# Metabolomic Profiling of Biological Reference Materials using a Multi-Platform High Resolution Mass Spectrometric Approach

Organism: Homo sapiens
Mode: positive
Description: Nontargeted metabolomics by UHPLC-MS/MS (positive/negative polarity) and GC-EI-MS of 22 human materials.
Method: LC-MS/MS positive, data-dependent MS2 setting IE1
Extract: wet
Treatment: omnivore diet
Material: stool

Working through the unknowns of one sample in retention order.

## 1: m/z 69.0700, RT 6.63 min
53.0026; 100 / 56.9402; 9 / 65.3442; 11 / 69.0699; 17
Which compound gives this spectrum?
Tentative composition C5H9+. This scan alone may not settle the call.

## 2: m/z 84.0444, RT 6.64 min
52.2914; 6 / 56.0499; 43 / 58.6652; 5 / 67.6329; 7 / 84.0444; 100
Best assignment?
Likely formula C4H5NO ([M+H]+, ion C4H6NO+). This scan alone may not settle the call. Estimated probability 0.83.
Peak assignments: 84.0444 precursor | 56.0499 C3H6N+ loss of CO
Candidates for C4H5NO [M+H]+, with the chance of each: 3-methylideneazetidin-2-one, C=C1CNC1=O: 0.07 | 3-ethenylaziridin-2-one, C=CC1NC1=O: 0.04 | allyl isocyanate, C=CCN=C=O: 0.04 | something else: 0.85

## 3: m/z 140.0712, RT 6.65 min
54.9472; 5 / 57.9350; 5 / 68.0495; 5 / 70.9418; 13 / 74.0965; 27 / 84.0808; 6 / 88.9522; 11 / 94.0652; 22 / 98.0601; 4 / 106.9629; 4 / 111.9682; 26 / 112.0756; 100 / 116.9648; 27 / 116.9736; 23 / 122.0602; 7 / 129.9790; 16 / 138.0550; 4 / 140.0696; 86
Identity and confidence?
The ion is C7H10NO2+.
